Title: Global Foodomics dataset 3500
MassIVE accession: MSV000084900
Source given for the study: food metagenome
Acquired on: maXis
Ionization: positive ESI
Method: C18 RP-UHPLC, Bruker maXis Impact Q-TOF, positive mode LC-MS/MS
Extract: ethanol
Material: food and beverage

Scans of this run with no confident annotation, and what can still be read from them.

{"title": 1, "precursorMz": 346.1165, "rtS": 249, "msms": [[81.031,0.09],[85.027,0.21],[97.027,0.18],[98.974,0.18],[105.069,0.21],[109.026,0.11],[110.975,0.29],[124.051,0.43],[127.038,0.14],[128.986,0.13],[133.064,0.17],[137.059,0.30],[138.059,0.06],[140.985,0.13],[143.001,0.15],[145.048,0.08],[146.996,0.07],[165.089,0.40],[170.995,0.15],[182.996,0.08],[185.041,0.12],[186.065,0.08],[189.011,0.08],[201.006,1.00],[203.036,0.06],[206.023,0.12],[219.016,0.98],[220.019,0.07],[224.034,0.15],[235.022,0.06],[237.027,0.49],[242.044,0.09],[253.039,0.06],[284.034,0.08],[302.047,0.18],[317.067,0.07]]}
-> Ranked ion formulas (unconfirmed): C11H26NO7P2+ 0.26.

{"title": 2, "precursorMz": 683.4015, "rtS": 265, "msms": [[147.116,0.30,"C11H15+"],[159.117,0.16,"C12H15+"],[163.038,0.57,"C9H7O3+"],[173.131,0.26,"C13H17+"],[175.147,0.42,"C13H19+"],[185.129,0.15,"C14H17+"],[187.146,0.62,"C14H19+"],[189.162,0.23,"C14H21+"],[191.142,0.17,"C13H19O+"],[191.178,0.16,"C14H23+"],[199.146,0.48,"C15H19+"],[201.163,0.43,"C15H21+"],[203.141,0.25,"C14H19O+"],[205.156,0.76,"C14H21O+"],[217.157,0.63,"C15H21O+"],[219.172,0.33,"C15H23O+"],[221.152,0.40,"C14H21O2+"],[235.168,0.21,"C15H23O2+"],[245.153,0.35,"C16H21O2+"],[263.162,0.33,"C16H23O3+"],[264.167,0.18],[281.172,0.24,"C16H25O4+"],[353.120,1.00,"C17H21O8+"],[354.124,0.20],[391.300,0.16,"C21H43O6+"],[405.319,0.21,"C22H45O6+"],[409.311,0.22],[421.307,0.22],[423.328,0.15,"C22H47O7+"],[437.306,0.38,"C22H45O8+"],[439.318,0.17],[449.301,0.21],[455.318,0.24,"C22H47O9+"],[467.313,0.43,"C23H47O9+"],[485.325,0.59],[486.330,0.21]]}
-> Best ion formula, uncertain: C36H59O12+.

{"title": 3, "precursorMz": 273.1110, "rtS": 268, "msms": [[98.974,0.17],[128.062,0.16],[129.071,0.09,"C10H9+"],[131.046,0.12,"C9H7O+"],[135.081,0.10,"C9H11O+"],[137.097,0.10,"C9H13O+"],[141.070,0.13,"C11H9+"],[153.066,0.10],[158.071,0.17],[159.079,0.10,"C11H11O+"],[161.059,0.25,"C10H9O2+"],[162.063,0.12],[165.071,0.09],[167.084,0.18,"C13H11+"],[169.064,0.16,"C12H9O+"],[170.072,0.16],[171.044,0.18,"C11H7O2+"],[171.081,0.09,"C12H11O+"],[173.057,0.08,"C11H9O2+"],[175.075,0.10,"C11H11O2+ (loss of C5H6O2)"],[185.060,0.12,"C12H9O2+ (loss of C4H8O2)"],[186.065,0.14],[188.047,0.44],[189.054,0.09,"C11H9O3+ (loss of C5H8O)"],[191.067,0.18,"C11H11O3+ (loss of C5H6O)"],[195.083,0.09],[197.057,0.08,"C13H9O2+ (loss of C3H8O2)"],[199.037,0.21,"C12H7O3+ (loss of C4H10O)"],[201.090,1.00,"C13H13O2+ (loss of C3H4O2)"],[202.094,0.16],[206.026,0.08],[212.085,0.09],[214.062,0.17],[217.048,0.26,"C12H9O4+ (loss of C4H8)"],[232.073,0.18],[255.103,0.10]]}
-> Likely Eleutherin, COc1cccc2c1C(=O)C1=C(CC(C)OC1C)C2=O (C16H16O4, [M+H]+).
Chance of each structure for C16H16O4 [M+H]+: 87% Eleutherin, COc1cccc2c1C(=O)C1=C(CC(C)OC1C)C2=O | 5% COc1cccc2c1C(=O)C1CC3OC(C)CC31C2=O | 8% none of these

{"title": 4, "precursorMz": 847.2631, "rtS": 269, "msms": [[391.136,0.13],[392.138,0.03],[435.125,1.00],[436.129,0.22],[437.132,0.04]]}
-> Ion C38H48NaO20+, likely [2M+Na]+ of C19H24O10; structure open. This ion alone may not settle the call.

{"title": 5, "precursorMz": 527.2462, "rtS": 274, "msms": [[109.099,0.03],[177.050,0.03,"C8H10NaO3+"],[181.086,0.03,"C10H13O3+"],[209.080,0.06],[227.049,0.05],[245.061,0.13],[261.183,0.08],[262.185,0.03],[267.115,0.03],[277.178,0.06],[279.193,0.14],[289.052,0.61],[290.057,0.06],[311.147,0.03],[339.141,0.03],[339.177,0.03],[423.233,0.06],[439.233,0.04,"C23H35O8+ (loss of CH5NaO3)"],[441.247,0.23],[442.253,0.04],[465.246,0.18,"C23H38NaO8+ (loss of CH2O3)"],[466.245,0.04],[471.218,0.03],[481.239,0.09,"C23H38NaO9+ (loss of CH2O2)"],[482.239,0.05],[483.257,0.59,"C23H40NaO9+ (loss of CO2)"],[484.259,0.13],[485.261,0.05],[490.216,0.03],[507.217,0.04],[509.233,0.26,"C24H38NaO10+ (loss of H2O)"],[510.237,0.08],[511.238,0.03],[525.230,0.21],[525.302,0.08],[527.247,1.00,"precursor"]]}
-> Ion C24H40NaO11+, likely [M+Na]+ of C24H40O11; structure open. A better scan would help confirm this.

{"title": 6, "precursorMz": 355.1380, "rtS": 282, "msms": [[91.054,0.06,"C7H7+"],[105.069,0.37,"C8H9+"],[106.072,0.06],[107.049,0.05,"C7H7O+"],[107.084,0.10,"C8H11+"],[121.062,0.21,"C8H9O+"],[123.078,0.06,"C8H11O+"],[125.057,0.06],[131.048,0.05,"C9H7O+"],[131.084,0.10,"C10H11+"],[133.063,0.20,"C9H9O+"],[137.060,0.06],[143.083,0.05,"C11H11+"],[145.064,0.08,"C10H9O+"],[145.100,0.64,"C11H13+"],[146.105,0.09],[155.084,0.09,"C12H11+"],[157.018,0.04],[158.072,0.18],[159.079,0.27,"C11H11O+"],[159.117,0.29,"C12H15+"],[161.096,0.04,"C11H13O+"],[169.101,0.08,"C13H13+"],[171.080,0.09,"C12H11O+"],[172.088,0.13],[173.095,1.00,"C12H13O+"],[174.099,0.14],[182.069,0.05],[187.110,0.37,"C13H15O+"],[188.114,0.05],[197.095,0.11,"C14H13O+"],[198.099,0.04],[205.121,0.09,"C13H17O2+"],[215.106,0.18,"C14H15O2+"],[216.106,0.04],[233.116,0.06,"C14H17O3+"]]}
-> Ion C17H23O8+, likely [M+H]+ of C17H22O8; structure open.

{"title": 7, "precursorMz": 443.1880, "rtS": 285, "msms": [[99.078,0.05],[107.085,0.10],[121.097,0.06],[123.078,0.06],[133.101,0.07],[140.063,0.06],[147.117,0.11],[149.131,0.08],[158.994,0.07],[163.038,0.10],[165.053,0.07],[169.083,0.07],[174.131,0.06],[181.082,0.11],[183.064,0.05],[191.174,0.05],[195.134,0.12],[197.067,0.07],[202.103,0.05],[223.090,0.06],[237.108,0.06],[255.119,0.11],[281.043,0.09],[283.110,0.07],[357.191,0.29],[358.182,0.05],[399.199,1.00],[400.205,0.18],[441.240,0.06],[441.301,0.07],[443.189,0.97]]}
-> Mass differences fit CO2 to 399.199. By mass alone: 107.085 C8H11+.

{"title": 8, "precursorMz": 420.2225, "rtS": 301, "msms": [[81.069,0.45,"C6H9+"],[85.028,0.31,"C4H5O2+"],[87.006,0.10,"C3H3O3+"],[93.069,0.11,"C7H9+"],[95.085,0.38,"C7H11+"],[97.030,0.16],[99.044,0.15,"C5H7O2+"],[105.016,0.16,"C3H5O4+"],[107.085,0.19,"C8H11+"],[109.028,0.37,"C6H5O2+"],[109.065,0.10,"C7H9O+"],[109.100,0.11,"C8H13+"],[110.974,0.19],[121.099,0.13,"C9H13+"],[123.115,0.19,"C9H15+"],[127.038,0.71,"C6H7O3+"],[129.017,0.15,"C5H5O4+"],[133.101,0.11,"C10H13+"],[135.116,0.25,"C10H15+"],[137.130,0.52,"C10H17+"],[143.084,0.11,"C11H11+"],[145.050,0.31,"C6H9O4+"],[147.025,0.12],[147.116,0.12,"C11H15+"],[149.131,0.12,"C11H17+"],[151.075,0.12,"C9H11O2+"],[159.028,0.51,"C6H7O5+"],[170.996,0.11],[201.004,0.22],[219.015,0.20],[231.047,0.20,"C9H11O7+"],[237.027,0.13],[355.142,1.00],[356.144,0.20],[373.150,0.56],[381.187,0.11]]}
-> Ion C19H34NO9+, likely [M+NH4]+ of C19H30O9; structure open. This ion alone may not settle the call.

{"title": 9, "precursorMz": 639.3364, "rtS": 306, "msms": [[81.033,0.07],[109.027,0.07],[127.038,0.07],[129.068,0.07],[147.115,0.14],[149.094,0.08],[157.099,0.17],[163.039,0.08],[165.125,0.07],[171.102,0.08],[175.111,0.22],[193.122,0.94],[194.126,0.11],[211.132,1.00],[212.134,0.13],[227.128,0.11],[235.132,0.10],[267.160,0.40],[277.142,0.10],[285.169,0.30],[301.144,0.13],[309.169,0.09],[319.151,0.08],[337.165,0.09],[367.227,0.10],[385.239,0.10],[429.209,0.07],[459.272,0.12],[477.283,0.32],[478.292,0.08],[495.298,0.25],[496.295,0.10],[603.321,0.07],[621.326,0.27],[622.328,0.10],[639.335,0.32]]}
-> Mass differences fit H2O to 621.326, C6H10O5 to 477.283, C6H12O6 to 459.272. Ranked ion formulas (unconfirmed): C31H52NaO12+ 0.30.

{"title": 10, "precursorMz": 595.3675, "rtS": 308, "msms": [[81.070,0.16,"C6H9+"],[83.085,0.11,"C6H11+"],[85.028,0.18,"C4H5O2+"],[93.069,0.11,"C7H9+"],[95.086,0.34,"C7H11+"],[105.017,0.22,"C3H5O4+"],[107.085,0.18,"C8H11+"],[109.100,0.35,"C8H13+"],[111.116,0.16,"C8H15+"],[121.101,0.11,"C9H13+"],[123.039,0.12],[123.116,0.43,"C9H15+"],[125.132,0.15,"C9H17+"],[127.038,0.24,"C6H7O3+"],[135.114,0.15,"C10H15+"],[137.132,0.58,"C10H17+"],[145.048,0.41,"C6H9O4+"],[149.131,0.55,"C11H17+"],[151.148,0.27,"C11H19+"],[155.142,0.14,"C10H19O+"],[159.029,0.20,"C6H7O5+"],[163.146,0.33,"C12H19+"],[165.162,0.20,"C12H21+"],[167.143,0.20,"C11H19O+"],[177.159,0.14],[191.177,0.13,"C14H23+"],[219.209,0.11,"C16H27+"],[231.050,0.20,"C9H11O7+"],[249.257,0.14,"C18H33+"],[275.272,0.41,"C20H35+"],[279.265,0.11,"C19H35O+"],[281.281,0.17,"C19H37O+"],[291.269,0.15,"C20H35O+"],[293.283,1.00,"C20H37O+"],[294.284,0.13],[309.277,0.13,"C20H37O2+"]]}
-> Best ion formula, uncertain: C29H55O12+.

{"title": 11, "precursorMz": 695.1365, "rtS": 315, "msms": [[123.044,0.07],[137.057,0.08],[163.038,1.00,"C9H7O3+"],[164.039,0.10],[165.045,0.07],[169.091,0.07],[173.021,0.10],[177.088,0.07],[179.062,0.06],[179.103,0.10],[181.091,0.08],[184.013,0.10],[185.019,0.10],[195.096,0.10],[197.078,0.08],[209.081,0.15],[211.094,0.12],[214.176,0.09],[221.041,0.46],[223.095,0.09,"C12H15O4+"],[251.123,0.08],[271.115,0.10],[295.059,0.07],[323.149,0.10],[335.056,0.10],[353.065,0.12],[357.153,0.08],[397.183,0.09],[469.206,0.07],[487.100,0.28],[488.101,0.06],[497.080,0.12],[515.096,0.31],[516.095,0.10],[533.108,0.17,"C28H21O11+"],[695.141,0.46]]}
-> Ion C35H28NaO14+, likely [M+Na]+ of C35H28O14; structure open. This ion alone may not settle the call.

{"title": 12, "precursorMz": 475.1024, "rtS": 318, "msms": [[89.040,0.03],[95.048,0.03],[109.100,0.02],[117.036,0.04],[121.063,0.03],[123.043,0.06],[133.028,0.11,"C8H5O2+"],[135.044,0.09,"C8H7O2+"],[139.006,0.02],[145.027,0.10,"C9H5O2+"],[147.044,0.02],[151.037,0.07,"C8H7O3+"],[163.038,1.00,"C9H7O3+"],[164.041,0.10],[172.121,0.02],[197.075,0.03],[237.111,0.02]]}
-> Best ion formula, uncertain: C26H19O9+.

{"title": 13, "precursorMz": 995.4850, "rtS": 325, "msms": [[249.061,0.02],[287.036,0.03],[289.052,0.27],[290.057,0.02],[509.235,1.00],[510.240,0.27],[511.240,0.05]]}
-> Best ion formula, uncertain: C48H76NaO20+. A better scan would help confirm this.

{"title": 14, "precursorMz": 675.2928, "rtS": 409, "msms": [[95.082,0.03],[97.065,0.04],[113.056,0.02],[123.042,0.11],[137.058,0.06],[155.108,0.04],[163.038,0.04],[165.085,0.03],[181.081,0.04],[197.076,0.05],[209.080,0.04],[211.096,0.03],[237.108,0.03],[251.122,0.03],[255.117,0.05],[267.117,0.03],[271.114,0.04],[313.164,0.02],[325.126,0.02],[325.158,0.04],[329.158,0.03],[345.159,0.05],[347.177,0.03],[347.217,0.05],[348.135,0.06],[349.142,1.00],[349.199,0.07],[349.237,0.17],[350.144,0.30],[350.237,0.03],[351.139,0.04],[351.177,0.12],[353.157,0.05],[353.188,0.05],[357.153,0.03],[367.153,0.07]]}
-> Unassigned.

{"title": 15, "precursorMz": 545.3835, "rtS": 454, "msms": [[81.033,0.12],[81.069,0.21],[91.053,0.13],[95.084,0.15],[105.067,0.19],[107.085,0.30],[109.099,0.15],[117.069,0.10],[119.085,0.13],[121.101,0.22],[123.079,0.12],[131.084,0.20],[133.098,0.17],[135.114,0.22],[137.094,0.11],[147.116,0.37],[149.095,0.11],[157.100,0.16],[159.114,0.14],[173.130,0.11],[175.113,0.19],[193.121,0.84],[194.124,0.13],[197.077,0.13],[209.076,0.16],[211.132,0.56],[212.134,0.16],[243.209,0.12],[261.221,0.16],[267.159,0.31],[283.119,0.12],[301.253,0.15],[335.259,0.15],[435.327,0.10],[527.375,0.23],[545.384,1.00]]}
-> By mass alone: 121.101 C9H13+. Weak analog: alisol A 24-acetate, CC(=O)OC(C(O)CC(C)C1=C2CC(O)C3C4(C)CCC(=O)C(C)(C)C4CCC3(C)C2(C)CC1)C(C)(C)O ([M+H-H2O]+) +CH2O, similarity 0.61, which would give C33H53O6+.

{"title": 16, "precursorMz": 725.4460, "rtS": 456, "msms": [[81.032,0.07,"C5H5O+"],[81.068,0.07,"C6H9+"],[91.053,0.07,"C7H7+"],[93.069,0.06,"C7H9+"],[95.051,0.06],[95.086,0.08,"C7H11+"],[105.068,0.06,"C8H9+"],[107.083,0.05,"C8H11+"],[109.101,0.10,"C8H13+"],[111.080,0.09,"C7H11O+"],[121.100,0.08,"C9H13+"],[123.041,0.07],[133.101,0.08,"C10H13+"],[135.117,0.07,"C10H15+"],[147.116,0.12,"C11H15+"],[149.096,0.06,"C10H13O+"],[157.100,0.05,"C12H13+"],[175.110,0.19,"C12H15O+"],[193.121,0.70,"C12H17O2+"],[194.126,0.08],[211.099,0.05],[211.132,0.96,"C12H19O3+"],[212.134,0.07],[237.112,0.07,"C13H17O4+"],[243.211,0.05,"C18H27+"],[261.220,0.19,"C18H29O+"],[267.158,0.25,"C15H23O4+"],[285.169,0.96,"C15H25O5+"],[286.173,0.16],[335.256,1.00,"C21H35O3+"],[336.260,0.24],[527.372,0.07],[545.383,0.62,"C33H53O6+"],[546.386,0.30],[551.502,0.09],[552.509,0.06]]}
-> Best ion formula, uncertain: C39H65O12+. This ion alone may not settle the call.
